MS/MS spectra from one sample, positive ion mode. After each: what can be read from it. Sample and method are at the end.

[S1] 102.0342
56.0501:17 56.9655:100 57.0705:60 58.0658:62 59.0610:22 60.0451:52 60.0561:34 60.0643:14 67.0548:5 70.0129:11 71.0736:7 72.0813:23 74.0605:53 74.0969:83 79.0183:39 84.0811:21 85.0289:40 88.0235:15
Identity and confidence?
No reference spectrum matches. Formula: undetermined. Elutes at 341 s.

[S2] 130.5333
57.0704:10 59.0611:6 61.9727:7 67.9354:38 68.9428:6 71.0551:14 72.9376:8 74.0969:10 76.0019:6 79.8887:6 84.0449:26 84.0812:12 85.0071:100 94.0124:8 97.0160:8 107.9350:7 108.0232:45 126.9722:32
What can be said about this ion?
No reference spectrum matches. Formula: undetermined. Elutes at 345 s.

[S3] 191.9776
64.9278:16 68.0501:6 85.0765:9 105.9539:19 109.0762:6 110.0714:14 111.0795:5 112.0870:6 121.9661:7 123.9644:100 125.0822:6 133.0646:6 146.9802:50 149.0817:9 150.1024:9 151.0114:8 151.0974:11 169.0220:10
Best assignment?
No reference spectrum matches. Formula: undetermined. Elutes at 327 s.

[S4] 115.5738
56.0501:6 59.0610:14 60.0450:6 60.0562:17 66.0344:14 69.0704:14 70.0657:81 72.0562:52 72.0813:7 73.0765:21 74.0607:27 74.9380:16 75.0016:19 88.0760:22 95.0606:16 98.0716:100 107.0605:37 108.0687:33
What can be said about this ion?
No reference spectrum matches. Formula: undetermined. Elutes at 336 s.

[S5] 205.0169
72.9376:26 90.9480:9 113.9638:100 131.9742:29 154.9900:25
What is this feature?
Reads as inorganic or metal-containing ion. Elutes at 353 s.

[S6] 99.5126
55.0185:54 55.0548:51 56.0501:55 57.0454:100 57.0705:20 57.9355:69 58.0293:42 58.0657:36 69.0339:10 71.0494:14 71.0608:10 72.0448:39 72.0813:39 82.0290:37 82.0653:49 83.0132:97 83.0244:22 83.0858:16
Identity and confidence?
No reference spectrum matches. Formula: undetermined. Elutes at 343 s.

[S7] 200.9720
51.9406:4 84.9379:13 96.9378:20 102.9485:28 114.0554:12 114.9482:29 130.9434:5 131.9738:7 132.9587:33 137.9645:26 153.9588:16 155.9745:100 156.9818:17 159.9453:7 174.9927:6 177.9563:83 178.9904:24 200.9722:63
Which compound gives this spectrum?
Reads as inorganic or metal-containing ion. Elutes at 339 s.

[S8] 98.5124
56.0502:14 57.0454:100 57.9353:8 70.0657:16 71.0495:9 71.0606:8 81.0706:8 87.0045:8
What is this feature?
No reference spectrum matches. Formula: undetermined. Elutes at 340 s.

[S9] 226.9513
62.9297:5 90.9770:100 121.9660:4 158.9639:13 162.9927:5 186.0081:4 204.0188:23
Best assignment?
Likely salt cluster ion: C3HO4F3Na3+. Elutes at 325 s.

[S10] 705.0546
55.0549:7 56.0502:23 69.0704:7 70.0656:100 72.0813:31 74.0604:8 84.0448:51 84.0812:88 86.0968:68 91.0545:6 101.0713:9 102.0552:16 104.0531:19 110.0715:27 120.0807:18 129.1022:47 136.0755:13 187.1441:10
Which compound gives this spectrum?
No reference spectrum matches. Formula: undetermined. Low-mass fragments fit 136.0755 C8H10NO+, 129.1022 C6H13N2O+, 120.0807 C8H10N+, 110.0715 C5H8N3+, 102.0552 C4H8NO2+, 101.0713 C4H9N2O+, 91.0545 C7H7+, 86.0968 C5H12N+, 84.0812 C5H10N+, 84.0448 C4H6NO+, 74.0604 C3H8NO+, 72.0813 C4H10N+, 70.0656 C4H8N+, 69.0704 C5H9+. Elutes at 356 s.

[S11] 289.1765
110.0715:3 119.9566:4 120.9651:4 124.0869:100[C6H10N3+] 125.0708:3 148.0868:10[C8H10N3+] 166.0972:77[C8H12N3O+] 214.8774:9 231.1235:4 232.8877:4 237.8921:16 265.8874:17
Annotation?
Ion C14H21N6O+, likely [M+H]+ of C14H20N6O; structure open. This scan alone may not settle the call. Elutes at 338 s.

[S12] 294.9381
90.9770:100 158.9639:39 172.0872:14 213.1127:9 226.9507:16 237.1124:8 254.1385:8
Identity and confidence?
Reads as inorganic or metal-containing ion. Elutes at 335 s.

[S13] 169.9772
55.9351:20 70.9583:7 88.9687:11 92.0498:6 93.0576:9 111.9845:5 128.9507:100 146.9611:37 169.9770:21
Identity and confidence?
Reads as inorganic or metal-containing ion. Elutes at 345 s.

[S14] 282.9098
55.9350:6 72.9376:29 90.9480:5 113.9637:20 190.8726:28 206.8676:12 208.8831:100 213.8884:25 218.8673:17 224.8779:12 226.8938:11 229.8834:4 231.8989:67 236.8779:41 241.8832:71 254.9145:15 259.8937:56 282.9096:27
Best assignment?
Reads as inorganic or metal-containing ion. Elutes at 345 s.

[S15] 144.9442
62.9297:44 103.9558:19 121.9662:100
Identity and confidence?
Reads as inorganic or metal-containing ion. Elutes at 326 s.

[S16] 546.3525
57.0706:4 60.0814:5[C3H10N+] 86.0968:23[C5H12N+] 104.1072:100[C5H14NO+] 146.9814:10[C2H5NaO4P+] 341.3033:7 487.2787:41[C23H45NaO7P+ (C3H9N lost)] 546.3520:25[C26H54NNaO7P+ (precursor)]
Annotation?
Ion C26H54NNaO7P+, likely [M+Na]+ of C26H54NO7P; structure open. Likely class: Glycerophospholipids. Elutes at 337 s.

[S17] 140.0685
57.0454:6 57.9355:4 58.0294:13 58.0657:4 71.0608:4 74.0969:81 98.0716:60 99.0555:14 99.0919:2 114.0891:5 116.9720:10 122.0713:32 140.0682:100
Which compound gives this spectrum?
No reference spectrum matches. Formula: undetermined. Low-mass fragments fit 99.0555 C4H7N2O+, 98.0716 C4H8N3+. Elutes at 332 s.

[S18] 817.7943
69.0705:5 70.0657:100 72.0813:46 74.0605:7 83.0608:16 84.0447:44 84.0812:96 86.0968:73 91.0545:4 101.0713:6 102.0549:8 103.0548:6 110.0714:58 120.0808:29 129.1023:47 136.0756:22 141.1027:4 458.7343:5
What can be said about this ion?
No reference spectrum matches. Formula: undetermined. Low-mass fragments fit 136.0756 C8H10NO+, 129.1023 C6H13N2O+, 120.0808 C8H10N+, 110.0714 C5H8N3+, 103.0548 C8H7+, 102.0549 C4H8NO2+, 101.0713 C4H9N2O+, 86.0968 C5H12N+, 84.0812 C5H10N+, 84.0447 C4H6NO+, 83.0608 C4H7N2+, 74.0605 C3H8NO+, 72.0813 C4H10N+, 70.0657 C4H8N+. Elutes at 364 s.

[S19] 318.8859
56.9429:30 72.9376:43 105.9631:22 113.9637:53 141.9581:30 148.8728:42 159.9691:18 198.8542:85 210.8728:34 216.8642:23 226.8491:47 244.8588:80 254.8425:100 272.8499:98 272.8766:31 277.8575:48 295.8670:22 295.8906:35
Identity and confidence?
Reads as inorganic or metal-containing ion. Elutes at 347 s.

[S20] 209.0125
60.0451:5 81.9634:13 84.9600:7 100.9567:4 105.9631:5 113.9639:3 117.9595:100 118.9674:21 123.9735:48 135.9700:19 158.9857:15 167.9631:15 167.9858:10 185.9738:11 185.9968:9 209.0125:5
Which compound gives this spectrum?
Reads as inorganic or metal-containing ion. Elutes at 346 s.

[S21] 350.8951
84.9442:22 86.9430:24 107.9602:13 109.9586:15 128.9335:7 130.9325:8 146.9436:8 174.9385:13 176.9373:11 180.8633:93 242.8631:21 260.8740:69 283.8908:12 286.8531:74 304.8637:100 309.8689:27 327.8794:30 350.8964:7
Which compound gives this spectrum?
Reads as inorganic or metal-containing ion. Elutes at 349 s.

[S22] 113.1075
54.0345:13[C3H4N+ (C3H9N lost)] 59.0610:8[C2H7N2+ (C4H6 lost)] 60.0450:3 62.9296:6 69.0452:5[C3H5N2+ (C3H8 lost)] 70.0657:5[C4H8N+ (C2H5N lost)] 83.0608:100[C4H7N2+ (C2H6 lost)] 86.0604:5 95.0606:5 96.0811:5[C6H10N+ (NH3 lost)] 102.0095:4 103.9558:4 113.1074:23[C6H13N2+ (precursor)]
Best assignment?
Ion C6H13N2+, likely [M+H]+ of C6H12N2; structure open. Elutes at 331 s.

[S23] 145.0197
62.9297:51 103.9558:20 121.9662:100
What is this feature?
Reads as inorganic or metal-containing ion. Elutes at 328 s.

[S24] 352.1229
60.0449:16[C2H6NO+] 85.0286:8[C4H5O2+] 112.0394:18[C5H6NO2+] 121.0285:58[C7H5O2+] 123.0440:16[C7H7O2+] 150.0549:18[C8H8NO2+] 151.0385:22[C8H7O3+] 167.0336:32[C8H7O4+] 179.0338:31[C9H7O4+] 196.0601:18 197.0446:28 214.0704:9[C9H12NO5+] 232.0808:14 270.0588:32 274.0914:100 311.0870:15 316.1002:13 334.1116:19
Best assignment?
Ion C13H22NO10+, likely [M+H]+ of C13H21NO10; structure open. Likely class: Organooxygen compounds. Elutes at 340 s.
Possible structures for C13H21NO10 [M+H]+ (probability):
N-Acetyl-9-O-acetylneuraminic acid, CC(=O)NC1C(O)CC(O)(C(=O)O)OC1C(O)C(O)COC(C)=O, p=0.28
CC(=O)NC1C(OC(C)=O)CC(O)(C(=O)O)OC1C(O)C(O)CO, p=0.12
7-O-Acetyl-N-acetylneuraminic acid, CC(=O)NC1C(O)CC(O)(C(=O)O)OC1C(OC(C)=O)C(O)CO, p=0.07
CC(=O)NC1C(O)CC(OC(C)=O)(C(=O)O)OC1C(O)C(O)CO, p=0.04
CC(=O)N(C(C)=O)C1C(O)CC(O)(C(=O)O)OC1C(O)C(O)CO, p=0.03
something else, p=0.46

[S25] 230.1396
57.0705:1[C4H9+] 58.0658:9[C3H8N+] 62.0607:1 66.0344:2[C4H4N+] 82.0655:5[C5H8N+] 107.0605:9[C6H7N2+] 124.0869:20[C6H10N3+] 148.0867:11[C8H10N3+ (C4H6N2 lost)] 149.0820:4[C7H9N4+ (C5H7N lost)] 172.0865:2[C10H10N3+ (C2H6N2 lost)] 189.1132:5[C10H13N4+ (C2H3N lost)] 212.2366:1 213.1133:1 230.1396:100[C12H16N5+ (precursor)]
Identity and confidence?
Best ion formula, uncertain: C12H16N5+. Elutes at 334 s.

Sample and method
Mass spectrometer: q-exactive plus
Run type: standard
Study: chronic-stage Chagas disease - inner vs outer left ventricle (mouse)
